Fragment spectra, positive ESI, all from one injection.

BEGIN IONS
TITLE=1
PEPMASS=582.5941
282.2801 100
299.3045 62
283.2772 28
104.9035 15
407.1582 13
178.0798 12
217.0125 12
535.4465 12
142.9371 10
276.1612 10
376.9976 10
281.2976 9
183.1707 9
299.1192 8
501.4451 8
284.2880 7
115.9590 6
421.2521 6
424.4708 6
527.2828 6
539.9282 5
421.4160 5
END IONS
[M+NH4]+ of C36H72N2O2; a weak lead is N-[2-(hexadecanoylamino)ethyl]octadecanamide, CCCCCCCCCCCCCCCCCC(=O)NCCNC(=O)CCCCCCCCCCCCCCC or something close to it. A better scan would help confirm this. (p = 0.52). Observed at 629 s.
Chance of each structure for C36H72N2O2 [M+NH4]+: N-[2-(hexadecanoylamino)ethyl]octadecanamide, CCCCCCCCCCCCCCCCCC(=O)NCCNC(=O)CCCCCCCCCCCCCCC: 52%; something else: 48%
Annotated peaks: 299.3045 C18H39N2O+; 282.2801 C18H36NO+

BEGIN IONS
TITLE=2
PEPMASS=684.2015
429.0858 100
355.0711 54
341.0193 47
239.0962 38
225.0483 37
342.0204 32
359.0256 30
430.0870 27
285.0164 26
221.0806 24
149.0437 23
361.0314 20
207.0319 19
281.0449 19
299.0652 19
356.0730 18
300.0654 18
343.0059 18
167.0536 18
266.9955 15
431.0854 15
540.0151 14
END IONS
Likely siloxane background ion. A better scan would help confirm this. (p = 0.93). Observed at 647 s.

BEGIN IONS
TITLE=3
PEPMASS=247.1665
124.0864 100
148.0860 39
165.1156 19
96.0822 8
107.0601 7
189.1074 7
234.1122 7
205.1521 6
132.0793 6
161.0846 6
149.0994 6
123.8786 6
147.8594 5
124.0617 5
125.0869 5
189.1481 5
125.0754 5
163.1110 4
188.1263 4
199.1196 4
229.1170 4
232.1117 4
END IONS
Composition C12H19N6+; not identified further. A better scan would help confirm this. (p = 0.96). Observed at 736 s.
Annotated peaks: 148.0860 C8H10N3+ (loss of C4H9N3); 132.0793 C9H10N+ (loss of C3H9N5); 124.0864 C6H10N3+ (loss of C6H9N3); 107.0601 C6H7N2+ (loss of C6H12N4)

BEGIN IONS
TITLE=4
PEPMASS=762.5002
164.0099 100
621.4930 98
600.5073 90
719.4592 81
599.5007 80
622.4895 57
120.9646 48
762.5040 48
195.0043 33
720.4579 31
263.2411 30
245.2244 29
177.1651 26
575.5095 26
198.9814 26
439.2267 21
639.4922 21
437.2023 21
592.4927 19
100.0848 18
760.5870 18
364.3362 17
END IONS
A weak lead: PE 36:4, C41H74NO8P, [M+Na]+. (p = 0.57). Observed at 730 s.
Annotated peaks: 762.5040 precursor; 720.4579 C38H68NNaO8P+ (loss of C3H6); 719.4592 C39H69NaO8P+ (loss of C2H5N); 622.4895 C35H70NNaO4P+ (loss of C6H4O4); 177.1651 C13H21+

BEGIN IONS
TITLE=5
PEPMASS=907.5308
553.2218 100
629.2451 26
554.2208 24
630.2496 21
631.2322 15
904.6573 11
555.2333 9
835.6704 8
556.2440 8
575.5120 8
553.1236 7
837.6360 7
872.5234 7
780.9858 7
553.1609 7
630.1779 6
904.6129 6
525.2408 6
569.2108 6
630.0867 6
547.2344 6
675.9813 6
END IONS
Tentative composition C55H72N4NaO6+. A better scan would help confirm this. (p = 0.71). Observed at 686 s.
Chance of each structure for C55H72N4O6 [M+Na]+: Pheophytin-b, C=Cc1c(C)c2cc3nc(c4c5[nH]c(cc6nc(cc1[nH]2)C(C=O)=C6CC)c(C)c5C(=O)C4C(=O)OC)C(CCC(=O)OCC=C(C)CCCC(C)CCCC(C)CCCC(C)C)C3C: 15%; C=CC1=C(C)C2=NC1=CC1=NC(=CC3=NC4=C(C5=NC(=C2)C(C)C5CC(O)C(=O)OCC=C(C)CCCC(C)CCCC(C)CCCC(C)C)C(C(=O)OC)C(=O)C4=C3C)C(CC)=C1C: 3%; something else: 82%
Annotated peaks: 553.1609 C34H26NaO6+

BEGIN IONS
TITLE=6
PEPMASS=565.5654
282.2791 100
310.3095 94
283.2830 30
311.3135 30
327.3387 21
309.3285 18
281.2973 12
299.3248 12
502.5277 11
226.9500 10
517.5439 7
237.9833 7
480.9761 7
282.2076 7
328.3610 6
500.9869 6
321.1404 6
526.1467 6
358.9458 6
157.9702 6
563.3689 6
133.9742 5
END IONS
[M+H]+ of C36H72N2O2; probably N-[2-(hexadecanoylamino)ethyl]octadecanamide, CCCCCCCCCCCCCCCCCC(=O)NCCNC(=O)CCCCCCCCCCCCCCC or a near isomer. Likely class: Fatty Acyls. A better scan would help confirm this. (p = 0.74). Observed at 691 s.
Chance of each structure for C36H72N2O2 [M+H]+: N-[2-(hexadecanoylamino)ethyl]octadecanamide, CCCCCCCCCCCCCCCCCC(=O)NCCNC(=O)CCCCCCCCCCCCCCC: 74%; something else: 26%
Annotated peaks: 517.5439 C35H69N2+ (loss of CH4O2); 327.3387 C20H43N2O+; 310.3095 C20H40NO+; 309.3285 C20H41N2+; 282.2791 C18H36NO+; 281.2973 C18H37N2+

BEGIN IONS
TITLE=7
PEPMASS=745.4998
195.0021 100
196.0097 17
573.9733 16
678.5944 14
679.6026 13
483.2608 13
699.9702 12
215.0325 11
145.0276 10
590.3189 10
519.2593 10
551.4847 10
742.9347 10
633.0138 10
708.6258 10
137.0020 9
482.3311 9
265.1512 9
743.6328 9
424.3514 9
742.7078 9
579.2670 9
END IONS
Tentative composition C38H75NaO10P+. Observed at 693 s.
Annotated peaks: 195.0021 C3H9NaO6P+; 145.0276 C9H5O2+

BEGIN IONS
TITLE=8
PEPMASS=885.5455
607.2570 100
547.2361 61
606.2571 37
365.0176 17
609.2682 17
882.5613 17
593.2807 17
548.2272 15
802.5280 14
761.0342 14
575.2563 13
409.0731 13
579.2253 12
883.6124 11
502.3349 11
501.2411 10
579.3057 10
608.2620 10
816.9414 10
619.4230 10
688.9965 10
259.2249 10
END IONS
C55H73N4O6+; most likely C55H72N4O6 as [M+H]+. No structure assigned. Likely class: Tetrapyrroles and derivatives. A better scan would help confirm this. (p = 0.77). Observed at 687 s.
Chance of each structure for C55H72N4O6 [M+H]+: C=CC1=C(C)C2=NC1=CC1=NC(=C(CC)C1=CO)C=c1[nH]c3c(c1C)C(=O)C(C(=O)OC)C=3C1=NC(=C2)C(C)C1CCC(=O)OCC=C(C)CCCC(C)CCCC(C)CCCC(C)C: 30%; C=CC1=C(C)C2=NC1=CC1=NC(=CC3=NC4=C(C5=NC(=C2)C(C)C5CCC(=O)OCC=C(C)CCCC(C)CCCC(C)CCCC(C)C)C(O)(C(=O)OC)C(=O)C4=C3C)C(CC)=C1C: 5%; C=CC1=C2C=C3N=C(C=c4[nH]c5c(c4C)C(=O)C(C(=O)OC)C=5C4=NC(=CC(=N2)C1=CO)C(C)C4CCC(=O)OCC=C(C)CCCC(C)CCCC(C)CCCC(C)C)C(CC)=C3C: 3%; something else: 62%
Annotated peaks: 609.2682 C35H37N4O6+; 607.2570 C35H35N4O6+; 606.2571 C36H36N3O6+; 579.3057 C38H43O5+; 579.2253 C33H31N4O6+; 575.2563 C36H35N2O5+; 547.2361 C33H31N4O4+

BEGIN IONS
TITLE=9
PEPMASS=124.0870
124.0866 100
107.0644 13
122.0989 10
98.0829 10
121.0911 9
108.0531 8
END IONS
Tentative composition C6H10N3+. Observed at 735 s.

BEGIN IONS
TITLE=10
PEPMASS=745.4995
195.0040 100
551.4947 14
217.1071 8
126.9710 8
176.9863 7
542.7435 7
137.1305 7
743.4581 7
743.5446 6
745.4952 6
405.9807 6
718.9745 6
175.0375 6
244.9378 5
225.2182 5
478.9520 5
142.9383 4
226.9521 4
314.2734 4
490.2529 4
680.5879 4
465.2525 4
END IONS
C38H75NaO10P+; most likely C38H75O10P as [M+Na]+. No structure assigned. Likely class: Glycerophospholipids. (p = 0.90). Observed at 728 s.
Annotated peaks: 745.4952 precursor; 217.1071 C10H17O5+

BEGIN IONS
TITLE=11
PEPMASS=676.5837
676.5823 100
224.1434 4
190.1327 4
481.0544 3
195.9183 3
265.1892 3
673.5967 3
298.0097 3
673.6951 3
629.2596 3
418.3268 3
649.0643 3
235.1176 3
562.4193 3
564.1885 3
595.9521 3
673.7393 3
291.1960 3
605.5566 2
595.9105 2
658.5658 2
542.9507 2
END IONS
Tentative composition C40H79NNaO5+. This ion alone may not settle the call. Observed at 650 s.

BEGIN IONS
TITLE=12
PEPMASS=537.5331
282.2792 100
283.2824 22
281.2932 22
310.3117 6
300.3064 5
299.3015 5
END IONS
[M+H]+ of C34H68N2O2; a weak lead is N-[2-(hexadecanoylamino)ethyl]hexadecanamide, CCCCCCCCCCCCCCCC(=O)NCCNC(=O)CCCCCCCCCCCCCCC or something close to it. A better scan would help confirm this. (p = 0.70). Observed at 628 s.
Chance of each structure for C34H68N2O2 [M+H]+: N-[2-(hexadecanoylamino)ethyl]hexadecanamide, CCCCCCCCCCCCCCCC(=O)NCCNC(=O)CCCCCCCCCCCCCCC: 70%; something else: 30%
Annotated peaks: 310.3117 C20H40NO+; 282.2792 C18H36NO+; 281.2932 C18H37N2+

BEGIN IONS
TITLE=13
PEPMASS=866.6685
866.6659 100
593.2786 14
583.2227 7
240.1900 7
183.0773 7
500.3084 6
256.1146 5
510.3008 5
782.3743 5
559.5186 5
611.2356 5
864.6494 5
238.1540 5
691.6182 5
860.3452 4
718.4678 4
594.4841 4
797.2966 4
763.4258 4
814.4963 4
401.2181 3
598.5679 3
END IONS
Composition C48H93NNaO10+; not identified further. This ion alone may not settle the call. Observed at 633 s.

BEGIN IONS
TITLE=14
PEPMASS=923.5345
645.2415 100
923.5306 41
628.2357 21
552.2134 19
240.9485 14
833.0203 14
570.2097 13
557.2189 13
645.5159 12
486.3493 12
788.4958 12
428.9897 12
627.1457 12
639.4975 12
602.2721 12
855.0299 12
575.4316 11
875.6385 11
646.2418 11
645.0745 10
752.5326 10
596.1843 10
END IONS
Tentative composition C55H72N4NaO7+. This ion alone may not settle the call. (p = 0.63). Observed at 672 s.
Annotated peaks: 923.5306 precursor; 628.2357 C39H34NO7+

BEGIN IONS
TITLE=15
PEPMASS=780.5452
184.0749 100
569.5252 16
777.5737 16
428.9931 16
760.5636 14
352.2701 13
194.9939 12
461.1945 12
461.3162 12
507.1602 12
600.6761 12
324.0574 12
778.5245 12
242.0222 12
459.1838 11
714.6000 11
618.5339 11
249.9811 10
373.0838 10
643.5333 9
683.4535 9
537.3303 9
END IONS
Tentative composition C42H80NNaO8P+. This ion alone may not settle the call. Observed at 681 s.

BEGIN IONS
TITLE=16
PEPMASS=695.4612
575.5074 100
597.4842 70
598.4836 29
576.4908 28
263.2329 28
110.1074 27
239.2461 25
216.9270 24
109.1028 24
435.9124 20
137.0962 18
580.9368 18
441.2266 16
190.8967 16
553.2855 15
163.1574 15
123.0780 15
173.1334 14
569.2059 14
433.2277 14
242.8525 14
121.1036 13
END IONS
Tentative composition C37H69NaO8P+. Much of the strong signal is not assigned to this ion. Observed at 728 s.

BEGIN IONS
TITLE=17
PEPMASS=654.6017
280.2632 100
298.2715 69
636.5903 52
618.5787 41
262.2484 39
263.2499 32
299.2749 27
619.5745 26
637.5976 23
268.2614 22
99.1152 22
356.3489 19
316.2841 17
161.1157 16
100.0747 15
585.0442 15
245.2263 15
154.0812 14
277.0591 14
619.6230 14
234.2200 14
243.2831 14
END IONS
Tentative composition C40H80NO5+. (p = 0.87). Observed at 651 s.
Annotated peaks: 636.5903 C40H78NO4+ (loss of H2O); 618.5787 C40H76NO3+ (loss of 2 H2O); 316.2841 C18H38NO3+; 298.2715 C18H36NO2+; 280.2632 C18H34NO+; 268.2614 C17H34NO+; 245.2263 C18H29+; 234.2200 C16H28N+; 161.1157 C8H17O3+; 100.0747 C5H10NO+

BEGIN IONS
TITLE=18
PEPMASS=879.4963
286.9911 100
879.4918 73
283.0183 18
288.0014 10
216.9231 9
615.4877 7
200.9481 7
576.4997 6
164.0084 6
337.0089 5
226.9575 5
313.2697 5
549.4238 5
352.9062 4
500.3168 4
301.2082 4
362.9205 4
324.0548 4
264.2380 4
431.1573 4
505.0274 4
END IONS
A weak lead: PI 36:5, C45H77O13P, [M+Na]+. (p = 0.57). Observed at 733 s.
Annotated peaks: 879.4918 precursor; 283.0183 C6H13NaO9P+

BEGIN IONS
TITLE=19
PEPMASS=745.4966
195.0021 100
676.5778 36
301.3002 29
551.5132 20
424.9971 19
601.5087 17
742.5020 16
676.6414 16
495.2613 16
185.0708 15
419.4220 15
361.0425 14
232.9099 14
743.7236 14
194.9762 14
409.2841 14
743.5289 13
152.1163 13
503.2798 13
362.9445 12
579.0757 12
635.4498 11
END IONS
Tentative composition C38H75NaO10P+. A better scan would help confirm this. Observed at 659 s.

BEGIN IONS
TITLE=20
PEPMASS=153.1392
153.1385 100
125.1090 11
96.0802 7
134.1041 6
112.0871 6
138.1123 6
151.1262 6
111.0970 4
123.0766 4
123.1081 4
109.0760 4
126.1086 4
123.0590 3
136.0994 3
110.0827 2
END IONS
Tentative composition C9H17N2+. Observed at 734 s.

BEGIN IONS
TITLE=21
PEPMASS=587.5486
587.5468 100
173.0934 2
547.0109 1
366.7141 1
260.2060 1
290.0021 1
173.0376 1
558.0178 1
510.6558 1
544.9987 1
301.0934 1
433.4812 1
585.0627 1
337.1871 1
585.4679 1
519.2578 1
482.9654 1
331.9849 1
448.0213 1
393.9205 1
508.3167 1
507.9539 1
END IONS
Tentative composition C36H72N2NaO2+. This ion alone may not settle the call. Observed at 688 s.

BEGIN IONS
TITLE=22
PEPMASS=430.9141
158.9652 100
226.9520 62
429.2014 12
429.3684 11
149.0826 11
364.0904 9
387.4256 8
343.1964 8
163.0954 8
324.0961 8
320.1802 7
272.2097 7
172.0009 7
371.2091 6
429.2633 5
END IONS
Likely inorganic or metal-containing ion. (p = 0.80). Observed at 734 s.

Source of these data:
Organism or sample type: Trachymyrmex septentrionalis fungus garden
Mass spectrometer: maXis
Preparation in this study: Fungus gardens extracted with dichloromethane:methanol 2:1; UltiMate 3000 UPLC, Kinetex C18 1.7 um 50x2.1 mm column, maXis Q-TOF, ESI positive.
Material: fungus garden
Latitude and longitude as deposited: 34.58 N, 78.45 W
Extract: dichloromethane-methanol 2:1
Method: reverse phase C18, ESI positive, maXis Q-TOF
Study: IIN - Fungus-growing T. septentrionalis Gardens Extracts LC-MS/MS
Tags: Trachymyrmex septentrionalis, Fungus-growing ants
Repository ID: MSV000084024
